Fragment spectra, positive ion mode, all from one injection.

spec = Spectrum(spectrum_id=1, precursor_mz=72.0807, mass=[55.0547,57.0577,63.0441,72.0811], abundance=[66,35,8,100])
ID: Likely formula C4H9N ([M+H]+, ion C4H10N+). It comes off at 1786 s. CE 53.
Possible structures for C4H9N [M+H]+ (probability): 26% Pyrrolidine, C1CCNC1; 4% N-methylprop-1-en-2-amine, C=C(C)NC; 70% something else
Peak formulas, by exact mass: 55.0547 C4H7+ (NH3 lost); 72.0811 precursor

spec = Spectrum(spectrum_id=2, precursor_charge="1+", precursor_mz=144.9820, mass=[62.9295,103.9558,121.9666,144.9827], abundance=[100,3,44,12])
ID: Reads as inorganic or metal-containing ion. It comes off at 1796 s. CE 53.

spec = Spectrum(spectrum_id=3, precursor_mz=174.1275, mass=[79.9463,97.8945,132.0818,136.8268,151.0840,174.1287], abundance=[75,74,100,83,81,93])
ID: Likely formula C12H15N ([M+H]+, ion C12H16N+). Some main peaks are unassigned, so the spectrum may be mixed. It comes off at 1790 s. CE 53.

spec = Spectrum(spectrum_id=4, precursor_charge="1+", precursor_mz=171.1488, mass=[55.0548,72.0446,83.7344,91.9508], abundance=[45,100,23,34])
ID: Ion formula C9H19N2O+; adduct and structure open. It comes off at 1793 s. CE 53.
Peak formulas, by exact mass: 55.0548 C4H7+; 72.0446 C3H6NO+ (C6H13N lost)

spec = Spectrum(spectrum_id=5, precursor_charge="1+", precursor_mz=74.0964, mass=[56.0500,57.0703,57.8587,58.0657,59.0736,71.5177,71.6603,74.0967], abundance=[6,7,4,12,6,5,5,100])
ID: Ion formula C4H12N+; adduct and structure open. Likely class: Organonitrogen compounds. It comes off at 1796 s. CE 53.
Possible structures (probability): 30% Tetramethylammonium, C[N+](C)(C)C as [M]+; 9% N,N-Dimethylethylamine, CCN(C)C as [M+H]+; 61% something else
Peak formulas, by exact mass: 57.0703 C4H9+ (NH3 lost); 58.0657 C3H8N+ (CH4 lost); 74.0967 precursor

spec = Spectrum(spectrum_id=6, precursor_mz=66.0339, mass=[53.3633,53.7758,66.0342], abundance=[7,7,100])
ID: Ion formula probably C4H4N+. This ion alone may not settle the call. It comes off at 1793 s. CE 53.

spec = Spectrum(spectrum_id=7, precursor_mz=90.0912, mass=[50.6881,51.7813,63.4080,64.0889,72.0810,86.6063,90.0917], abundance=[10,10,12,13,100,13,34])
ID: Likely formula C4H11NO ([M+H]+, ion C4H12NO+). A better scan would help confirm this. The spectrum may be mixed. It comes off at 1786 s. CE 53.
Possible structures for C4H11NO [M+H]+ (probability): 37% Dimethylethanolamine, CN(C)CCO; 9% 2-(ethylamino)ethanol, CCNCCO; 3% propan-2-yloxymethanamine, CC(C)OCN; 51% something else
Peak formulas, by exact mass: 72.0810 C4H10N+ (H2O lost); 90.0917 precursor

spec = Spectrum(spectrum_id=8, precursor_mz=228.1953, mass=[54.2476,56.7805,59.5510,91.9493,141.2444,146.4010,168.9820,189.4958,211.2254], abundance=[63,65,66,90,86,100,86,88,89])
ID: Ion formula C13H26NO2+; adduct and structure open. Some main peaks are unassigned, so the spectrum may be mixed. It comes off at 1793 s. CE 53.

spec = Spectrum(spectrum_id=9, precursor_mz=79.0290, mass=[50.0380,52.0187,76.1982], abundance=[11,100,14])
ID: Likely formula C4H2N2 ([M+H]+, ion C4H3N2+). A better scan would help confirm this. It comes off at 1789 s. CE 53.
Peak formulas, by exact mass: 52.0187 C3H2N+ (HCN lost)

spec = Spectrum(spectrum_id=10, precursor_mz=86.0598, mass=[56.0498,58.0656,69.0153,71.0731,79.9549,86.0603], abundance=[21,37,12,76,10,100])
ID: Likely formula C4H7NO ([M+H]+, ion C4H8NO+). The spectrum may be mixed. It comes off at 1786 s. CE 53.

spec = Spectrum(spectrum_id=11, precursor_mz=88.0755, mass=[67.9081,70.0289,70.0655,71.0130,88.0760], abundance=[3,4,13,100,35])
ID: Ion formula C4H10NO+; adduct and structure open. A better scan would help confirm this. Some main peaks are unassigned, so the spectrum may be mixed. The spectrum may be mixed. It comes off at 1786 s. CE 53.

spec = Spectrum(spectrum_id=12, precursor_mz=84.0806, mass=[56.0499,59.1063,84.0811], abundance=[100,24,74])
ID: Likely formula C5H9N ([M+H]+, ion C5H10N+). A better scan would help confirm this. The spectrum may be mixed. It comes off at 1786 s. CE 53.
Possible structures (probability): 8% Pentanenitrile, CCCCC#N as [M+H]+; 3% Prolinol, OCC1CCCN1 as [M+H-H2O]+; 89% something else
Peak formulas, by exact mass: 56.0499 C3H6N+ (C2H4 lost); 84.0811 precursor

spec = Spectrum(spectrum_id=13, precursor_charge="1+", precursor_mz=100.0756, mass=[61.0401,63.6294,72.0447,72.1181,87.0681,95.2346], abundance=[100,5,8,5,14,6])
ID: Likely formula C5H9NO ([M+H]+, ion C5H10NO+). Some main peaks are unassigned, so the spectrum may be mixed. It comes off at 1789 s. CE 53.

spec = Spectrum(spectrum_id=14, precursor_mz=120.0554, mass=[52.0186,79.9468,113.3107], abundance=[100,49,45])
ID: Ion formula probably C6H6N3+. A better scan would help confirm this. It comes off at 1793 s. CE 53.
Peak formulas, by exact mass: 52.0186 C3H2N+ (C3H4N2 lost)

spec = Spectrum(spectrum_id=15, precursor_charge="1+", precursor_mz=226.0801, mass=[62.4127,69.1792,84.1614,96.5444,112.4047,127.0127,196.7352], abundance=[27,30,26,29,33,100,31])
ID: Ion formula C12H15ClNO+; adduct and structure open. The selected precursor is its M+2 isotope peak. It comes off at 1793 s. CE 53.

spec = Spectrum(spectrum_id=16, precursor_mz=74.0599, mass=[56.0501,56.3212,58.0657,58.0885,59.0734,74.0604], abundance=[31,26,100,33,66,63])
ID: Likely formula C3H7NO ([M+H]+, ion C3H8NO+). The spectrum may be mixed. It comes off at 1790 s. CE 53.

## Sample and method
Organism or sample type: Rattus norvegicus
Mass spectrometer: Thermo Q Exactive Orbitrap
Material: serum
Health: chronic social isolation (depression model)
Treatment: vehicle (saline)
Time: 3 weeks treatment
Run details: chromatography: HILIC; SeQuant ZIC-HILIC (150 x 2.1mm,5um); group: Chronic social isolation
Title: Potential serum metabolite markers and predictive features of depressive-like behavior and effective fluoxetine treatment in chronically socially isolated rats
